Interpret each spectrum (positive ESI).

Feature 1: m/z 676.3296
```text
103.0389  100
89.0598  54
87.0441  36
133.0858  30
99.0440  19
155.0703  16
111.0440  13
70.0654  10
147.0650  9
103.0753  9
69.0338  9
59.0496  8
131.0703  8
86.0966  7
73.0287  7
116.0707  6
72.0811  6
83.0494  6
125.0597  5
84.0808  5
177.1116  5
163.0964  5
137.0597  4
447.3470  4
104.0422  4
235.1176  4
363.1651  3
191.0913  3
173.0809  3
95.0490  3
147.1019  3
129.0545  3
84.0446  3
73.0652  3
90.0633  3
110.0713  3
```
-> Small ions: 155.0703 C8H11O3+, 131.0703 C6H11O3+, 125.0597 C7H9O2+, 116.0707 C5H10NO2+, 103.0389 C4H7O3+, 89.0598 C4H9O2+, 87.0441 C4H7O2+, 86.0966 C5H12N+, 83.0494 C5H7O+, 73.0287 C3H5O2+, 72.0811 C4H10N+, 70.0654 C4H8N+, 69.0338 C4H5O+, 59.0496 C3H7O+. Possible markers: 89.0598 (polyethylene glycol unit). Candidate ion formulas, none certain: C28H55NO15P+ (score 0.23, explains 100%). RT 2.6 min.

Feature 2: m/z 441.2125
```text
441.2126  100 [C23H29N4O5+ precursor]
98.0601  46 [C5H8NO+]
225.0910  31 [C15H13O2+]
70.0654  22 [C4H8N+]
97.0761  21 [C5H9N2+]
86.0965  18 [C5H12N+]
267.1017  18 [C17H15O3+ (C6H14N4O2 lost)]
157.1087  18 [C6H13N4O+]
72.0810  18 [C4H10N+]
285.1116  16 [C17H17O4+ (C6H12N4O lost)]
84.0809  13 [C5H10N+]
116.0707  12 [C5H10NO2+]
115.0866  12 [C5H11N2O+]
114.1027  12 [C5H12N3+]
120.0808  9 [C8H10N+]
140.0817  7 [C6H10N3O+]
229.1554  6 [C11H21N2O3+]
55.0547  6 [C4H7+]
110.0717  6 [C5H8N3+]
226.0944  4
424.1870  4 [C23H26N3O5+ (NH3 lost)]
129.1023  4 [C6H13N2O+]
156.0771  4 [C6H10N3O2+]
130.1224  4 [C7H16NO+]
107.0491  4 [C7H7O+]
283.0967  3 [C17H15O4+ (C6H14N4O lost)]
166.0862  3 [C9H12NO2+]
131.1285  3 [C5H15N4+]
84.0445  3 [C4H6NO+]
173.0594  3 [C11H9O2+]
87.0554  3 [C3H7N2O+]
286.1141  2
140.0700  2 [C7H10NO2+]
114.0663  2
74.0602  2
130.0860  2
```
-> C23H29N4O5+; most likely C23H28N4O5 as [M+H]+. No structure assigned. (p = 0.76). RT 2.6 min.
Candidates for C23H28N4O5 [M+H]+, with the chance of each: N=C(N)NCCCCNC(=O)C1c2cc(CCC(=O)O)ccc2OC1c1ccc(O)cc1 (in silico) 13%; N=C(N)NCCCCNC(=O)C1C(c2ccc(O)cc2)C(C(=O)O)C1c1ccc(O)cc1 (in silico) 3%; something else 84%

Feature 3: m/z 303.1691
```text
180.1018  100 [C10H14NO2+ (C7H9NO lost)]
124.0756  22 [C7H10NO+ (C10H13NO2 lost)]
181.1053  11
303.1688  4 [C17H23N2O3+ precursor]
138.0912  3
84.0809  2
```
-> Tentative composition C17H23N2O3+. (p = 0.53). RT 2.6 min.

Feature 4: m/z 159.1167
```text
159.1169  100 [C12H15+ precursor]
144.0933  20 [C11H12+•]
131.0855  10 [C10H11+ (C2H4 lost)]
119.0855  7 [C9H11+ (C3H4 lost)]
125.0025  7
105.0699  5 [C8H9+ (C4H6 lost)]
117.0699  4 [C9H9+ (C3H6 lost)]
106.9919  3
128.9507  3
55.9349  3
157.1012  3
97.0076  3
129.0698  3 [C10H9+ (C2H6 lost)]
145.0967  2
113.9637  2
146.9611  2
149.0723  2
135.9453  2
130.0781  1
67.0545  1 [C5H7+ (C7H8 lost)]
90.9478  1
132.0890  1
153.9557  1
131.9741  1
56.9653  1
91.0541  1 [C7H7+ (C5H8 lost)]
137.0539  1
125.9610  1
81.0700  1
88.9685  1
143.0859  1
72.9373  1
128.0618  1
120.0884  1
78.9972  1
128.0486  1
```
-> Tentative composition C12H15+. (p = 0.54). RT 2.5 min.

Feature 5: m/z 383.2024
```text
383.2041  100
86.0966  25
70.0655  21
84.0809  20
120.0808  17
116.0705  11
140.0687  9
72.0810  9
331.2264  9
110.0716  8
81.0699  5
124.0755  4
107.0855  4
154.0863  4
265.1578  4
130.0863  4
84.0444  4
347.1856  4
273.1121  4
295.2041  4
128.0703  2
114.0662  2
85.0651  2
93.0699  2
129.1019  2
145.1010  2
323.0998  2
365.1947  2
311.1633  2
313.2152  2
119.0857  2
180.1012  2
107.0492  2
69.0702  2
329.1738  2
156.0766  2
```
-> Small ions: 156.0766 C6H10N3O2+, 154.0863 C8H12NO2+, 145.1010 C11H13+, 130.0863 C6H12NO2+, 120.0808 C8H10N+, 119.0857 C9H11+, 116.0705 C5H10NO2+, 107.0855 C8H11+, 107.0492 C7H7O+, 93.0699 C7H9+, 86.0966 C5H12N+, 85.0651 C5H9O+, 84.0809 C5H10N+, 84.0444 C4H6NO+, 81.0699 C6H9+, 72.0810 C4H10N+, 70.0655 C4H8N+, 69.0702 C5H9+. Possible markers: 120.0808 (phenylalanine immonium), 86.0966 (leucine or isoleucine immonium), 84.0809 (lysine or pipecolate immonium). RT 2.5 min.

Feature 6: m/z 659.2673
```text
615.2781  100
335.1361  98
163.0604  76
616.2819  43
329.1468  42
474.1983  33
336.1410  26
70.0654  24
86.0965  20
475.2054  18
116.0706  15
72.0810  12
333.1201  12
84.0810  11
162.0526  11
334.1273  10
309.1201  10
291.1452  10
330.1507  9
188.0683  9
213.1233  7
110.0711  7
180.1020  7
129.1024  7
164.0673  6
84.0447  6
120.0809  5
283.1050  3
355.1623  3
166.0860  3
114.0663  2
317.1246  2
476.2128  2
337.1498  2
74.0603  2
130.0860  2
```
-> Mass differences fit CO2 to 615.2781. Small ions: 129.1024 C6H13N2O+, 120.0809 C8H10N+, 116.0706 C5H10NO2+, 110.0711 C5H8N3+, 86.0965 C5H12N+, 84.0810 C5H10N+, 84.0447 C4H6NO+, 72.0810 C4H10N+, 70.0654 C4H8N+. Possible markers: 86.0965 (leucine or isoleucine immonium), 70.0654 (proline immonium). RT 2.7 min.

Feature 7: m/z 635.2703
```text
305.1488  100 [C16H21N2O4+]
148.0756  37 [C9H10NO+]
140.0706  36 [C7H10NO2+]
287.1385  32 [C16H19N2O3+]
89.0598  20
306.1521  19
133.0859  9
122.0600  8 [C7H8NO+]
70.0654  8 [C4H8N+]
450.2024  6 [C25H28N3O5+ (C8H11NO4 lost)]
288.1422  5
86.0965  4 [C5H12N+]
87.0442  4
591.2817  4
451.2081  3
227.1184  3
84.0808  3
432.1929  3
116.0704  3
72.0810  3
141.0744  2
592.2832  2
149.0795  2
245.1294  2
120.0808  2
408.1931  2
177.1125  2
197.1275  2
269.1279  2
```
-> C33H39N4O9+; most likely C33H38N4O9 as [M+H]+. No structure assigned. This scan alone may not settle the call. (p = 0.84). RT 2.6 min.

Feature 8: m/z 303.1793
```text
203.1431  100 [C14H19O+ (CH8O5 lost)]
115.0753  94 [C6H11O2+ (C9H16O4 lost)]
159.1169  62 [C12H15+ (C3H12O6 lost)]
119.0855  35 [C9H11+ (C6H16O6 lost)]
221.1537  21 [C14H21O2+ (CH6O4 lost)]
204.1464  18
73.0651  14 [C4H9O+]
69.0702  12 [C5H9+]
231.1379  12 [C15H19O2+ (H8O4 lost)]
97.0648  10 [C6H9O+]
160.1202  9
163.1118  8 [C11H15O+ (C4H12O5 lost)]
161.1325  7 [C12H17+ (C3H10O6 lost)]
180.1017  7
249.1484  7 [C15H21O3+ (3 H2O lost)]
116.0786  6
121.1011  6 [C9H13+ (C6H14O6 lost)]
175.1480  6 [C13H19+ (C2H8O6 lost)]
189.1272  5 [C13H17O+ (C2H10O5 lost)]
185.1324  4 [C14H17+ (CH10O6 lost)]
120.0887  4
222.1572  4
107.0854  3
145.1011  3
81.0700  3
95.0855  3
267.1584  2
105.0699  2
232.1413  2
```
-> C15H27O6+; most likely C15H26O6 as [M+H]+. No structure assigned. (p = 0.75). RT 2.5 min.

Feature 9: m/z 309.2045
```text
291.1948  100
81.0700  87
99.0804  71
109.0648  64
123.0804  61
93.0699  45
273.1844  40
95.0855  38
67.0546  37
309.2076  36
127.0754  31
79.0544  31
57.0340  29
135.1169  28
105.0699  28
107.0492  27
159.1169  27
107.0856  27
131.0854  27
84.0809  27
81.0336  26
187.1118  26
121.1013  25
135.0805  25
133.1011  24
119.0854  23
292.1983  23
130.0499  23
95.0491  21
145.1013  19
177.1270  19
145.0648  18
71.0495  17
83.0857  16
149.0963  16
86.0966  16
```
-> Mass differences fit H2O to 291.1948, 2 H2O to 273.1844. Small ions: 159.1169 C12H15+, 149.0963 C10H13O+, 145.1013 C11H13+, 135.1169 C10H15+, 135.0805 C9H11O+, 133.1011 C10H13+, 131.0854 C10H11+, 127.0754 C7H11O2+, 121.1013 C9H13+, 119.0854 C9H11+, 107.0856 C8H11+, 107.0492 C7H7O+, 105.0699 C8H9+, 95.0855 C7H11+, 93.0699 C7H9+, 86.0966 C5H12N+, 84.0809 C5H10N+, 83.0857 C6H11+, 81.0700 C6H9+, 81.0336 C5H5O+, 79.0544 C6H7+, 71.0495 C4H7O+, 67.0546 C5H7+, 57.0340 C3H5O+. Possible markers: 86.0966 (leucine or isoleucine immonium), 84.0809 (lysine or pipecolate immonium). RT 2.6 min.

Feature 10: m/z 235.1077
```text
235.1077  100 [C12H15N2O3+ precursor]
217.0972  69 [C12H13N2O2+ (H2O lost)]
191.0814  50 [C10H11N2O2+ (C2H4O lost)]
189.1021  12 [C11H13N2O+ (CH2O2 lost)]
177.0545  11 [C10H9O3+ (C2H6N2 lost)]
147.0916  11 [C9H11N2+ (C3H4O3 lost)]
218.1006  10
192.0849  6
145.0284  3 [C9H5O2+ (C3H10N2O lost)]
161.1073  3
173.0710  3
```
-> Tentatively 4-(2-hydroxyethyl)-6,7-dimethyl-1H-quinoxaline-2,3-dione, Cc1cc2[nH]c(=O)c(=O)n(CCO)c2cc1C (C12H14N2O3, [M+H]+). (p = 0.60). RT 2.4 min.
Candidates for C12H14N2O3 [M+H]+, with the chance of each: 4-(2-hydroxyethyl)-6,7-dimethyl-1H-quinoxaline-2,3-dione, Cc1cc2[nH]c(=O)c(=O)n(CCO)c2cc1C 60%; 6-methyl-4-morpholin-4-yl-1H-furo[3,4-c]pyridin-3-one, Cc1cc2c(c(N3CCOCC3)n1)C(=O)OC2 6%; something else 34%

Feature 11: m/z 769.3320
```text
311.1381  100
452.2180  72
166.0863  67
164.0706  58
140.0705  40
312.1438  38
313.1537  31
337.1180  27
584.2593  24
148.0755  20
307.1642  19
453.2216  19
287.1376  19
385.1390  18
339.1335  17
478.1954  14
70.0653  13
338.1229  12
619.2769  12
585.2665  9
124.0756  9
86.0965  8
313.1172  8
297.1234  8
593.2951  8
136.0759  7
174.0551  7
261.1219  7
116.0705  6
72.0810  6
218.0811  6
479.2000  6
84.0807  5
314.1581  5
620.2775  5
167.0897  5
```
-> Small ions: 136.0759 C8H10NO+, 116.0705 C5H10NO2+, 86.0965 C5H12N+, 84.0807 C5H10N+, 72.0810 C4H10N+, 70.0653 C4H8N+. RT 2.6 min.

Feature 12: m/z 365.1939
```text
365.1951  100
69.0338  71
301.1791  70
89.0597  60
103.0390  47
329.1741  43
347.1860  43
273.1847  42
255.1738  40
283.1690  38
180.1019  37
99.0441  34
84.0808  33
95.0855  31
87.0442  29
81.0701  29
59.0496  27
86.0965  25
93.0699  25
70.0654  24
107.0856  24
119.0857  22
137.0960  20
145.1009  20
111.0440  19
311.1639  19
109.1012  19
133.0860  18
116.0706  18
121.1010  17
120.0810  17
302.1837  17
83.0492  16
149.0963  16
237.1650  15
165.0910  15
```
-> Mass differences fit 2 H2O to 329.1741, CH2O2 + H2O to 301.1791. Small ions: 149.0963 C10H13O+, 145.1009 C11H13+, 133.0860 C6H13O3+, 121.1010 C9H13+, 120.0810 C8H10N+, 119.0857 C9H11+, 116.0706 C5H10NO2+, 109.1012 C8H13+, 107.0856 C8H11+, 103.0390 C4H7O3+, 99.0441 C5H7O2+, 95.0855 C7H11+, 93.0699 C7H9+, 89.0597 C4H9O2+, 87.0442 C4H7O2+, 86.0965 C5H12N+, 84.0808 C5H10N+, 83.0492 C5H7O+, 81.0701 C6H9+, 70.0654 C4H8N+, 69.0338 C4H5O+, 59.0496 C3H7O+. Possible markers: 133.0860 (polyethylene glycol unit), 120.0810 (phenylalanine immonium), 89.0597 (polyethylene glycol unit). RT 2.6 min.

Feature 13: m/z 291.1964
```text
166.0863  100
135.0804  33 [C9H11O+ (C9H16O2 lost)]
291.1957  28 [C18H27O3+ precursor]
109.0648  25 [C7H9O+ (C11H18O2 lost)]
273.1844  15 [C18H25O2+ (H2O lost)]
131.0855  13 [C10H11+ (C8H16O3 lost)]
217.1588  12 [C15H21O+ (C3H6O2 lost)]
81.0700  12 [C6H9+]
167.0897  12
145.1012  10 [C11H13+ (C7H14O3 lost)]
57.0340  9 [C3H5O+]
107.0856  9 [C8H11+ (C10H16O3 lost)]
105.0699  8 [C8H9+ (C10H18O3 lost)]
93.0699  8 [C7H9+ (C11H18O3 lost)]
91.0542  7 [C7H7+]
119.0855  7 [C9H11+ (C9H16O3 lost)]
95.0855  7 [C7H11+ (C11H16O3 lost)]
161.0961  7 [C11H13O+ (C7H14O2 lost)]
67.0546  7 [C5H7+]
133.1011  7 [C10H13+ (C8H14O3 lost)]
79.0545  7 [C6H7+]
84.0808  6
117.0699  6 [C9H9+ (C9H18O3 lost)]
149.0960  5 [C10H13O+ (C8H14O2 lost)]
157.1014  5 [C12H13+ (C6H14O3 lost)]
55.0547  5 [C4H7+]
143.0857  5 [C11H11+ (C7H16O3 lost)]
121.1013  5 [C9H13+ (C9H14O3 lost)]
69.0702  5 [C5H9+]
147.1166  5 [C11H15+ (C7H12O3 lost)]
159.1173  4 [C12H15+ (C6H12O3 lost)]
129.0698  4 [C10H9+ (C8H18O3 lost)]
83.0857  4 [C6H11+]
121.0648  4 [C8H9O+ (C10H18O2 lost)]
147.0805  4
55.0184  4
```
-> Composition C18H27O3+; not identified further. May be an in-source fragment. (p = 1.00). RT 2.6 min.

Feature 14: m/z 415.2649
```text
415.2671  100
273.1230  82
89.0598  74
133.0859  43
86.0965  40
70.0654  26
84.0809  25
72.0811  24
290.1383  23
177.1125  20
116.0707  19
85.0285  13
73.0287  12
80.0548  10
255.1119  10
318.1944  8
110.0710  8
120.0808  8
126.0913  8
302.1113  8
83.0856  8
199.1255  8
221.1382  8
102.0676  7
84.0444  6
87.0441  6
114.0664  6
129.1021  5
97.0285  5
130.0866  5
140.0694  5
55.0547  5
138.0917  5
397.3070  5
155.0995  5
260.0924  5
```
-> Small ions: 138.0917 C8H12NO+, 133.0859 C6H13O3+, 130.0866 C6H12NO2+, 120.0808 C8H10N+, 116.0707 C5H10NO2+, 110.0710 C5H8N3+, 97.0285 C5H5O2+, 89.0598 C4H9O2+, 87.0441 C4H7O2+, 86.0965 C5H12N+, 85.0285 C4H5O2+, 84.0809 C5H10N+, 84.0444 C4H6NO+, 83.0856 C6H11+, 73.0287 C3H5O2+, 72.0811 C4H10N+, 70.0654 C4H8N+, 55.0547 C4H7+. Possible markers: 133.0859 (polyethylene glycol unit), 89.0598 (polyethylene glycol unit), 86.0965 (leucine or isoleucine immonium). RT 2.5 min.

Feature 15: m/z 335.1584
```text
70.0655  100 [C4H8N+]
166.0863  80 [C9H12NO2+ (C8H11NO3 lost)]
194.0811  75 [C10H12NO3+ (C7H11NO2 lost)]
335.1591  74 [C17H23N2O5+ precursor]
112.0868  42
148.0757  36 [C9H10NO+ (C8H13NO4 lost)]
84.0809  31 [C5H10N+]
86.0965  28 [C5H12N+]
124.0756  17 [C7H10NO+]
317.1494  16 [C17H21N2O4+ (H2O lost)]
281.1168  16
72.0810  16 [C4H10N+]
290.1861  15
289.1535  15 [C16H21N2O3+ (CH2O2 lost)]
120.0807  12 [C8H10N+]
271.1100  12
133.0646  10 [C9H9O+]
116.0704  10 [C5H10NO2+]
130.0863  10 [C6H12NO2+]
195.0848  10
142.0859  10 [C7H12NO2+ (C10H11NO3 lost)]
167.0905  9
105.0701  9 [C8H9+]
69.0702  8 [C5H9+]
81.0702  8 [C6H9+]
119.0856  7 [C9H11+]
101.0709  7 [C4H9N2O+]
293.9830  7
95.0857  7 [C7H11+]
89.0600  7
225.1061  7
221.0929  7 [C11H13N2O3+ (C6H10O2 lost)]
107.0491  7 [C7H7O+]
93.0700  7 [C7H9+]
109.1013  6 [C8H13+]
95.0493  6 [C6H7O+]
```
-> Tentative composition C17H23N2O5+. This scan alone may not settle the call. (p = 0.73). RT 2.4 min.

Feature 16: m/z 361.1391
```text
284.0906  100 [C16H14NO4+ (C2H7NO2 lost)]
326.1018  76 [C18H16NO5+ (H2O + NH3 lost)]
256.0964  56 [C15H14NO3+ (C3H7NO3 lost)]
258.1121  47 [C15H16NO3+ (C3H5NO3 lost)]
301.1175  37 [C16H17N2O4+ (C2H4O2 lost)]
308.0907  37 [C18H14NO4+ (2 H2O + NH3 lost)]
86.0965  36 [C5H12N+]
212.1069  29 [C14H14NO+ (C4H7NO5 lost)]
283.1074  27 [C16H15N2O3+ (C2H6O3 lost)]
298.1066  22 [C17H16NO4+ (CH5NO2 lost)]
84.0809  21 [C5H10N+]
285.0944  19
59.0608  19 [C2H7N2+]
70.0655  18 [C4H8N+]
327.1055  17
72.0811  15 [C4H10N+]
116.0705  13 [C5H10NO2+]
131.0490  13 [C9H7O+]
107.0492  11 [C7H7O+]
120.0806  10 [C8H10N+]
257.1005  10
309.0934  10
238.1303  9
81.0701  9 [C6H9+]
91.0541  8 [C7H7+]
103.0543  8 [C8H7+]
228.1013  8 [C14H14NO2+ (C4H7NO4 lost)]
93.0700  8 [C7H9+]
325.1191  8 [C18H17N2O4+ (2 H2O lost)]
95.0855  8 [C7H11+]
166.0862  7 [C9H12NO2+ (C9H9NO4 lost)]
107.0857  7 [C8H11+]
259.1149  7
60.0448  7 [C2H6NO+]
302.1206  6
220.1332  6 [C13H18NO2+ (C5H3NO4 lost)]
```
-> Tentative composition C18H21N2O6+. Another ion of the same compound would help confirm this. (p = 0.61). RT 2.5 min.

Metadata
Organism or sample type: Mus musculus
Instrument: Q Exactive
Study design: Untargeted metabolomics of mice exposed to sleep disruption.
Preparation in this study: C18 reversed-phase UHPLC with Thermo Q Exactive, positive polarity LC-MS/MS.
Treatment: sleep disruption (group not specified)
Strain: C57BL/6N
Method: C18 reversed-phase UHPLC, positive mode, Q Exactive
Study: ONR MouseStudy
